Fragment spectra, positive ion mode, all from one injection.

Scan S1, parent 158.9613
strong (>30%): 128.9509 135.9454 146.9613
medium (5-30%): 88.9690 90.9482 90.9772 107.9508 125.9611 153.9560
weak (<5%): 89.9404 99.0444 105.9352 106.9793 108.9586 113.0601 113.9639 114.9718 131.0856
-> Likely inorganic or metal-containing ion. Retention time: 0.5 min.

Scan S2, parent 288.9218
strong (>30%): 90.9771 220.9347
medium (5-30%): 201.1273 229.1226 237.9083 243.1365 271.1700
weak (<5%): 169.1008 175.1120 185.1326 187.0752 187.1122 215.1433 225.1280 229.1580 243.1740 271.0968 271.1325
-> Likely inorganic or metal-containing ion. Retention time: 0.5 min.

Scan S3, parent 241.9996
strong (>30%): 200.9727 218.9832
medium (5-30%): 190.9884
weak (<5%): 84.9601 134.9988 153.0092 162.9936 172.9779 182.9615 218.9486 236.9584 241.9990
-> Likely inorganic or metal-containing ion. Retention time: 0.7 min.

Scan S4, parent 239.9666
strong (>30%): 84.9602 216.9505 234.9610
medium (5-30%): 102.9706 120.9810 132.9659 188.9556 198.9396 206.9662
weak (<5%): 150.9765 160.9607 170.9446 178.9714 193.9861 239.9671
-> Likely inorganic or metal-containing ion. Retention time: 0.7 min.

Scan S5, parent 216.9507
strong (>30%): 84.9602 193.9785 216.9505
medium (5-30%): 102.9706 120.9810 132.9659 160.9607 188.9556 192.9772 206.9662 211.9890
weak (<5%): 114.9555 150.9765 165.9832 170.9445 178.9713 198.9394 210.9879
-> Likely inorganic or metal-containing ion. Retention time: 0.7 min.

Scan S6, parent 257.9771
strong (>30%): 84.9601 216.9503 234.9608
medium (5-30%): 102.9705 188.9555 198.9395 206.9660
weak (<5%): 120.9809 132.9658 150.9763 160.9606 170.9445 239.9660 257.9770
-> Likely inorganic or metal-containing ion. Retention time: 0.7 min.

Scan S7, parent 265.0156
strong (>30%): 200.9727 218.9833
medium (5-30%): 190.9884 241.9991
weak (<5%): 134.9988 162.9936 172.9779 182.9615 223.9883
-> Likely metal adduct ion. Retention time: 0.7 min.

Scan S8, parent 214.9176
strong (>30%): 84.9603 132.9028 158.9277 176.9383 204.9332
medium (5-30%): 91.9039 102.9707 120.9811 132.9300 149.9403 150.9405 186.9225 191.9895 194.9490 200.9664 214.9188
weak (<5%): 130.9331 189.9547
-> Likely inorganic or metal-containing ion. Retention time: 0.7 min.

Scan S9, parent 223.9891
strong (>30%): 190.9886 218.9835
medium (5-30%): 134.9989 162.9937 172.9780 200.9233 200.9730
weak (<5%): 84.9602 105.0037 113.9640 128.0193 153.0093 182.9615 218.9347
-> Likely metal adduct ion. Retention time: 0.7 min.

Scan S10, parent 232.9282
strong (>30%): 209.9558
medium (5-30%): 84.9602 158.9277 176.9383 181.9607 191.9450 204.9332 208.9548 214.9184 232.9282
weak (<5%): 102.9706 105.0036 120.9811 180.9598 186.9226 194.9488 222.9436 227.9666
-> Tentative composition C4H3NaO6PS+. Some main peaks are unassigned, so the spectrum may be mixed. Retention time: 0.7 min.

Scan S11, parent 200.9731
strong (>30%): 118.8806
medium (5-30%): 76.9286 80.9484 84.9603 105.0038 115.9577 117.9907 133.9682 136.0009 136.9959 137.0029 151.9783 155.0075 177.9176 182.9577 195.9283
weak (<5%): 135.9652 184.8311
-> Likely inorganic or metal-containing ion. Retention time: 0.8 min.

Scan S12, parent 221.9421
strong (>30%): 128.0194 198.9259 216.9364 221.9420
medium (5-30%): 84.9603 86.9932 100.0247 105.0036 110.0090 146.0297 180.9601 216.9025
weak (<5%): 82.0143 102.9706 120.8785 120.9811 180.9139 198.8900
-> Likely metal adduct ion. Retention time: 0.8 min.

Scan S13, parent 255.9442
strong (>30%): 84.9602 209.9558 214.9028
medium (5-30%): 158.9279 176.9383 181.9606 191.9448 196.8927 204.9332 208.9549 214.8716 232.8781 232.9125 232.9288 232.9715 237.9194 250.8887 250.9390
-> Likely inorganic or metal-containing ion. Retention time: 0.8 min.

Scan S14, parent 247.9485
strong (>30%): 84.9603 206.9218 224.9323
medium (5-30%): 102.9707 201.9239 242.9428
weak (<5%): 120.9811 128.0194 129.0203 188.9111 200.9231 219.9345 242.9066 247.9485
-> Likely inorganic or metal-containing ion. Retention time: 0.8 min.

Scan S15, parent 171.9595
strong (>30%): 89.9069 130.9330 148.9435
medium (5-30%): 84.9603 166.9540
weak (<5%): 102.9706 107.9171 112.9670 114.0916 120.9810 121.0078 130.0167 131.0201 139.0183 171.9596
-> Likely inorganic or metal-containing ion. Retention time: 0.8 min.

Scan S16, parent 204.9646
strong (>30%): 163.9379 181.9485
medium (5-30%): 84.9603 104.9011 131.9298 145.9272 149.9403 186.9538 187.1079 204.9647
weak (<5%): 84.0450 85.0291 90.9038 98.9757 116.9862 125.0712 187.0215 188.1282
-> Likely inorganic or metal-containing ion. Retention time: 0.8 min.

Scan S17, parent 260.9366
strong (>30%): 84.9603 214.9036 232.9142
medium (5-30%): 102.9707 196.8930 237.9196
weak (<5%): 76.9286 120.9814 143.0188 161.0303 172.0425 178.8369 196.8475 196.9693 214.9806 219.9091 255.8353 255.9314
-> Likely inorganic or metal-containing ion. Retention time: 0.9 min.

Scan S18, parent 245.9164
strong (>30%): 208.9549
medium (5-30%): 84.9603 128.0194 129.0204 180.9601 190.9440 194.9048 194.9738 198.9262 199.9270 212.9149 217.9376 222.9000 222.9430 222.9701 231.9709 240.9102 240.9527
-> Likely inorganic or metal-containing ion. Retention time: 0.9 min.

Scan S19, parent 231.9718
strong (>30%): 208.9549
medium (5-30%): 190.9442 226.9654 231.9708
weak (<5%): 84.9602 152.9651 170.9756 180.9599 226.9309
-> Likely inorganic or metal-containing ion. Retention time: 0.9 min.

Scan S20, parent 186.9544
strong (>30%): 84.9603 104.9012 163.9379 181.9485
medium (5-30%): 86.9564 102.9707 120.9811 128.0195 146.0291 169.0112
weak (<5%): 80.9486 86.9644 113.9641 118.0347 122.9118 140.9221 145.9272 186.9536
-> Likely inorganic or metal-containing ion. Retention time: 0.9 min.

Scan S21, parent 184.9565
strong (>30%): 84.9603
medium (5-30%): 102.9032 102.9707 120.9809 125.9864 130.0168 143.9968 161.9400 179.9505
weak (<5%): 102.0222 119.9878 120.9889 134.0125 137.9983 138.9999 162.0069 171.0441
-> Likely inorganic or metal-containing ion. Retention time: 0.9 min.

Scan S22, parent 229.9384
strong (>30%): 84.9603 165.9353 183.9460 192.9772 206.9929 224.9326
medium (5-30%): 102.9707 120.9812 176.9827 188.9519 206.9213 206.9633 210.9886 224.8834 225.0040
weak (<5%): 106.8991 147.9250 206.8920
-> Likely inorganic or metal-containing ion. Retention time: 0.9 min.

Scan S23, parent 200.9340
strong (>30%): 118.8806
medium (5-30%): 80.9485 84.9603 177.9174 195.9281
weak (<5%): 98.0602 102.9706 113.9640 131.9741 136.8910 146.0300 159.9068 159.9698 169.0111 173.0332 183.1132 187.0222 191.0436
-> Likely inorganic or metal-containing ion. Retention time: 0.9 min.

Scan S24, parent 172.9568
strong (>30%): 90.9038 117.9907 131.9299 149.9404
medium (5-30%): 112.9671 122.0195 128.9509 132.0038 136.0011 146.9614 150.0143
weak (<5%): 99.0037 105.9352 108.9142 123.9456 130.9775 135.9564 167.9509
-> Likely inorganic or metal-containing ion. Retention time: 0.9 min.

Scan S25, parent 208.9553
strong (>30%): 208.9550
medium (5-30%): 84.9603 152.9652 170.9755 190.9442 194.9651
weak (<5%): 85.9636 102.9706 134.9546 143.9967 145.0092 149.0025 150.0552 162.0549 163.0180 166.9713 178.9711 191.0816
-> Likely inorganic or metal-containing ion. This scan alone may not settle the call. Retention time: 0.9 min.

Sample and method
Source given for the study: environmental samples
Mass spectrometer: Q Exactive
Preparation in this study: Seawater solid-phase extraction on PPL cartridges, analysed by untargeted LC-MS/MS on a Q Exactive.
Material: coastal sea water DOM
Extract: PPL solid-phase extraction
Data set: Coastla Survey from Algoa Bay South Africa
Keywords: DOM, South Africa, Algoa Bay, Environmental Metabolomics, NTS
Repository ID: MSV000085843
